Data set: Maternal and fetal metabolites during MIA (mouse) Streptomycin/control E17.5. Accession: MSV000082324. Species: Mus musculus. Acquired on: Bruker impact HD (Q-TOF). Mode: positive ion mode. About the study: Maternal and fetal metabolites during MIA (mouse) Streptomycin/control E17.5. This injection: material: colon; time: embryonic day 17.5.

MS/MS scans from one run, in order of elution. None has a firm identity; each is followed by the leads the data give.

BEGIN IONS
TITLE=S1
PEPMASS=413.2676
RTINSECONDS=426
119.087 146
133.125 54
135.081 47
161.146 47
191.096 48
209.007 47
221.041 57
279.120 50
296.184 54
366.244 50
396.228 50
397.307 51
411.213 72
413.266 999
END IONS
Ion formula C24H38NaO4+; adduct and structure open. Another ion of the same compound would help confirm this.

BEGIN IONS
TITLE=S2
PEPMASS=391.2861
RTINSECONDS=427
145.104 235
146.191 106
199.152 308
213.165 129 C16H21+
215.173 106
309.257 675 C23H33+ loss of CH6O4
310.262 123
337.255 266 C24H33O+ loss of 3 H2O
355.267 898 C24H35O2+ loss of 2 H2O
356.267 134
373.276 999 C24H37O3+ loss of H2O
374.275 227
389.247 252
391.286 344 precursor
END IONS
Likely formula C24H38O4 ([M+H]+, ion C24H39O4+). Likely class: Steroids and steroid derivatives.
Ranked candidates for C24H38O4 [M+H]+: 12-Ketolithocholic acid, CC(CCC(=O)O)C1CCC2C3CCC4CC(O)CCC4(C)C3CC(=O)C12C 0.11; 3beta-Hydroxy-11-oxo-5beta-cholan-24-oic Acid, CC(CCC(=O)O)C1CCC2C3CCC4CC(O)CCC4(C)C3C(=O)CC12C 0.05; 3a,7k-chenodeoxy-cholic-acid, CC(CCC(=O)O)C1CCC2C3C(=O)CC4CC(O)CCC4(C)C3CCC12C 0.03; something else 0.81

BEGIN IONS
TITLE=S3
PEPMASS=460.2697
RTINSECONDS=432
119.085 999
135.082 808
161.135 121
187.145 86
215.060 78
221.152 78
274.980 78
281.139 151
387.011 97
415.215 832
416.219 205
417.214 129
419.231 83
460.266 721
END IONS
Precursor loses C2H7N to 415.215. Formula: undetermined. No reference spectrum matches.

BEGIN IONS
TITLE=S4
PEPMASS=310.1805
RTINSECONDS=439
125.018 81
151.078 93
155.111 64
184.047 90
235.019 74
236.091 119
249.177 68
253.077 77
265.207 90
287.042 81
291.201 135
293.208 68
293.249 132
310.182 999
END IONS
Ion formula probably C18H25NNaO2+. Another ion of the same compound would help confirm this.

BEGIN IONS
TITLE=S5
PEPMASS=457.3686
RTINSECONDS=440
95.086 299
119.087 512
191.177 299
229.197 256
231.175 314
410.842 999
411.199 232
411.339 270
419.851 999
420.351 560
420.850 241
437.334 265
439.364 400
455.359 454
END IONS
Ion formula C30H49O3+; adduct and structure open. Much of the strong signal is not assigned to this ion.

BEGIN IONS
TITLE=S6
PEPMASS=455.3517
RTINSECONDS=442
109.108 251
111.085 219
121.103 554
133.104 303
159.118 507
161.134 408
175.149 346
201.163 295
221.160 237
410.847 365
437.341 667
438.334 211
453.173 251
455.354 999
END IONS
Ion formula C30H47O3+; adduct and structure open.

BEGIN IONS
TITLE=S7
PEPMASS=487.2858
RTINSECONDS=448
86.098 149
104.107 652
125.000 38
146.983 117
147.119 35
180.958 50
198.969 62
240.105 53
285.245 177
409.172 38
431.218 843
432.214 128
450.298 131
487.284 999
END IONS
Formula: undetermined. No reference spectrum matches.

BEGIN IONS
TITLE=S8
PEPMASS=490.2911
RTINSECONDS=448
86.095 50
104.108 318 C5H14NO+
146.981 51 C2H5NaO4P+
184.076 34 C12H10NO+
285.244 90 C17H33O3+
286.246 29
431.218 598 C19H37NaO7P+ loss of C3H9N
432.221 105
449.772 29
450.302 30 C22H45NO6P+ loss of HNaO
487.285 195
487.788 152
488.285 60
490.292 999 precursor
END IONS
Tentatively the lipid LPC 14:0 (C22H46NO7P, [M+Na]+).
